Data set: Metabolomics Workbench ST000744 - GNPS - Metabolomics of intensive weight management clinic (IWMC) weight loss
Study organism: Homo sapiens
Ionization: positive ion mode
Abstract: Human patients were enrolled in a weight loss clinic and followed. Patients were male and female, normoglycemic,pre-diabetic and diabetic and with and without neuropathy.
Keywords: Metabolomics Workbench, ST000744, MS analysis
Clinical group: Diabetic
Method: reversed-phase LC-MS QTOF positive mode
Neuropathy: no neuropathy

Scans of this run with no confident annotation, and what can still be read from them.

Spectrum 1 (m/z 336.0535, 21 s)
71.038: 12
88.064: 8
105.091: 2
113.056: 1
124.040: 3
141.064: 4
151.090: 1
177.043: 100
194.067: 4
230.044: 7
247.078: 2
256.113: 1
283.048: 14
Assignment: Reads as metal adduct ion. Estimated probability 0.55.

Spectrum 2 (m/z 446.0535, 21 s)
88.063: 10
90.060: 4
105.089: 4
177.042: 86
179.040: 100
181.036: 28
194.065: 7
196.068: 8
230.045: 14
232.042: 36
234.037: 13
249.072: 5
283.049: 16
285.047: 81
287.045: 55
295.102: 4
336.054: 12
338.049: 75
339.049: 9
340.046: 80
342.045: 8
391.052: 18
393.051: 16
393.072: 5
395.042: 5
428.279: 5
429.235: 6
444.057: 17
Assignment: Reads as inorganic or metal-containing ion. A better scan would help confirm this. Estimated probability 0.78.

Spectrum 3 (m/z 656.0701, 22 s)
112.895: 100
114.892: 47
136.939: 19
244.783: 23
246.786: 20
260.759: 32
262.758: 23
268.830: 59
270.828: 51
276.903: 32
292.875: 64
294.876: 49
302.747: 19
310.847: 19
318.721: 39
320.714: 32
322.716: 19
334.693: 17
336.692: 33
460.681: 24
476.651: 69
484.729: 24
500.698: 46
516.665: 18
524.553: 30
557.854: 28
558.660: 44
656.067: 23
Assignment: Reads as inorganic or metal-containing ion. Estimated probability 0.65.

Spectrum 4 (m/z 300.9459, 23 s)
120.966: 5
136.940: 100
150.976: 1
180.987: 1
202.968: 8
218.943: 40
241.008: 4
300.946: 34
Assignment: Reads as inorganic or metal-containing ion. Estimated probability 0.80.

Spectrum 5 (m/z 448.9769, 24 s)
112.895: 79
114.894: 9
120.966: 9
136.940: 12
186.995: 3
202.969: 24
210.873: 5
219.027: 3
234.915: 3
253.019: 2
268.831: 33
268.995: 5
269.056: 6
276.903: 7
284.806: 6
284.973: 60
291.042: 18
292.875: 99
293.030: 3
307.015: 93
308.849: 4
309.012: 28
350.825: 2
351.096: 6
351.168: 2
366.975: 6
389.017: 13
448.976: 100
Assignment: Reads as inorganic or metal-containing ion. Estimated probability 0.80.

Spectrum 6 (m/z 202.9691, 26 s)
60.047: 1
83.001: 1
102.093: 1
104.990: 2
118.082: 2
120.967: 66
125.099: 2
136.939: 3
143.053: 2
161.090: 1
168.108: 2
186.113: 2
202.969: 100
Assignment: Likely salt cluster ion: C4H6O4Na2K+. Estimated probability 0.97.

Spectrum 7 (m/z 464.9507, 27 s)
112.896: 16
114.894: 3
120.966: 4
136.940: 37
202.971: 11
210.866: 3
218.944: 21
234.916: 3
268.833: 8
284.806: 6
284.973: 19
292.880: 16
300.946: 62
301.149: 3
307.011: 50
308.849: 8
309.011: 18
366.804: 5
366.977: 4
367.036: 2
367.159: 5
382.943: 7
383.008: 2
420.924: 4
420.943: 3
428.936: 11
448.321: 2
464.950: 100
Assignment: Reads as inorganic or metal-containing ion. Estimated probability 0.80.

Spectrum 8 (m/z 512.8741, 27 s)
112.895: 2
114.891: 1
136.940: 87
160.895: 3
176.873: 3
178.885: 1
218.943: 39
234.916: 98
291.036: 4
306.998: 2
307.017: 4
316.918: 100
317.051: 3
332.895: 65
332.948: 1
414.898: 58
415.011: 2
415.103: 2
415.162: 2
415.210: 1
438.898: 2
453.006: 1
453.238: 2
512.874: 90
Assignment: Reads as inorganic or metal-containing ion. Estimated probability 0.80.

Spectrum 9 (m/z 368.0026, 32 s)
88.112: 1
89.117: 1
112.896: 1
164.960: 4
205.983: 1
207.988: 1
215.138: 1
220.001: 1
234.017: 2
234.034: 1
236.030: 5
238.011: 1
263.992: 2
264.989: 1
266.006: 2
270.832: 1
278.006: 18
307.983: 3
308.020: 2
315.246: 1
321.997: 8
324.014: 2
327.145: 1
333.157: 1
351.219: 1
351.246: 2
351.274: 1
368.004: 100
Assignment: Precursor loses CH2O2 to 321.997. Low-mass fragments fit 88.112 C5H14N+.

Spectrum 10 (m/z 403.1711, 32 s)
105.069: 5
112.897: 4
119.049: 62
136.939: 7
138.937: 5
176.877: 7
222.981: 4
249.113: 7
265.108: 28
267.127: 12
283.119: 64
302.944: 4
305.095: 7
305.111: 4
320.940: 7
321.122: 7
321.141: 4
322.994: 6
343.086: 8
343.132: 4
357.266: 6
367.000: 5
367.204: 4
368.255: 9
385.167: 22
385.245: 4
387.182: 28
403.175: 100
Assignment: Not annotated.

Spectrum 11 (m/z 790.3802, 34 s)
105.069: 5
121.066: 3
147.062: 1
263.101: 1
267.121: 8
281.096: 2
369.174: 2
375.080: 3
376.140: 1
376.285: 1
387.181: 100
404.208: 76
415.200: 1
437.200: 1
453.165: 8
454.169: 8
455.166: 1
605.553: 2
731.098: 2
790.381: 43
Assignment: C44H56NO12+; most likely C22H26O6 as [2M+NH4]+. No structure assigned. This ion alone may not settle the call. Estimated probability 0.72.
Assigned peaks: 105.069 = C8H9+; 267.121 = C14H19O5+; 387.181 = C22H27O6+; 404.208 = C22H30NO6+; 454.169 = C21H28NO10+; 790.381 = C44H56NO12+ precursor

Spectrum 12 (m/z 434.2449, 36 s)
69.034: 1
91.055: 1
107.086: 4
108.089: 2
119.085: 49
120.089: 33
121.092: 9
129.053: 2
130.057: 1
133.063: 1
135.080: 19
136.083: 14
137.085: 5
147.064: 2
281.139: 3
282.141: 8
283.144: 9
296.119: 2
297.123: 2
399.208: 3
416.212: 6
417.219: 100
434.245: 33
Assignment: Precursor loses NH3 to 417.219. Low-mass fragments fit 119.085 C9H11+.

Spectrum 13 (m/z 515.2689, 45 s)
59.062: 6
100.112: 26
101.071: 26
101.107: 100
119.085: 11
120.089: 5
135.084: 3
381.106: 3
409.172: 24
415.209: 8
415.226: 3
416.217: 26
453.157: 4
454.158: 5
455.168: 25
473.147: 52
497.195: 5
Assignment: Low-mass fragments fit 119.085 C9H11+, 101.107 C5H13N2+, 101.071 C4H9N2O+, 100.112 C6H14N+.

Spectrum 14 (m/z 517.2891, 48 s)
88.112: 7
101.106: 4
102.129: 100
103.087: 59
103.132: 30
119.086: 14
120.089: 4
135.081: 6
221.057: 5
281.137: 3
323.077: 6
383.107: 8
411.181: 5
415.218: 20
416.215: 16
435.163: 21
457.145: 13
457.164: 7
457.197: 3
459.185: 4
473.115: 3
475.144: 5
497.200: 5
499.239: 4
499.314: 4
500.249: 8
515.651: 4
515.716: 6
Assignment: Low-mass fragments fit 119.086 C9H11+, 103.087 C4H11N2O+, 102.129 C6H16N+, 88.112 C5H14N+.

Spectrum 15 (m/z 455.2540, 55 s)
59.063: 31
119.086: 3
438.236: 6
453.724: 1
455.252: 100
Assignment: Best ion formula, uncertain: C26H35N2O5+. This ion alone may not settle the call.

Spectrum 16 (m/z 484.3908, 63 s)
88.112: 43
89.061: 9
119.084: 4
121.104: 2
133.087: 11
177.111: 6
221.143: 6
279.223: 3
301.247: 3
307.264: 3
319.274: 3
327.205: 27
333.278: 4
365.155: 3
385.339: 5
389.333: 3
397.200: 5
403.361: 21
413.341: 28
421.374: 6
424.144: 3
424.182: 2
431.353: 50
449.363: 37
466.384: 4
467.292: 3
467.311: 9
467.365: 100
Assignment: Precursor loses NH3 to 467.365. Low-mass fragments fit 133.087 C6H13O3+, 88.112 C5H14N+. Tentative formulas, best first: C27H54N3O2S+ 0.18.

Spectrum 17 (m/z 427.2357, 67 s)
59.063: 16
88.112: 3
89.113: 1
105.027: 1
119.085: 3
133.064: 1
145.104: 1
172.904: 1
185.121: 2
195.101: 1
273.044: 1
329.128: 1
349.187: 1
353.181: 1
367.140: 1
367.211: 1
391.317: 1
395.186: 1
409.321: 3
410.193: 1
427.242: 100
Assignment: Low-mass fragments fit 119.085 C9H11+, 88.112 C5H14N+.

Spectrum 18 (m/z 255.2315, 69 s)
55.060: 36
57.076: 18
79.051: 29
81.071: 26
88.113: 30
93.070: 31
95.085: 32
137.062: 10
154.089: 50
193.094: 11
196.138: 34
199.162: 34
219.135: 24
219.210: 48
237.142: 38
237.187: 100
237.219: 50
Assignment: Precursor loses 2 H2O to 219.210. Low-mass fragments fit 95.085 C7H11+.

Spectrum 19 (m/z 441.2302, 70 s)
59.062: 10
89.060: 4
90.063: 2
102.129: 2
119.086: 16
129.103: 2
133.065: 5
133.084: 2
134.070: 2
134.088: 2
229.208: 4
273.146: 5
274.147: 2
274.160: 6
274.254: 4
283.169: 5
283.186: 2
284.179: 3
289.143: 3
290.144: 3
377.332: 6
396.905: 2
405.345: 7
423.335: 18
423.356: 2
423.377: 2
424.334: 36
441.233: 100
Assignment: Low-mass fragments fit 119.086 C9H11+, 102.129 C6H16N+, 89.060 C4H9O2+.
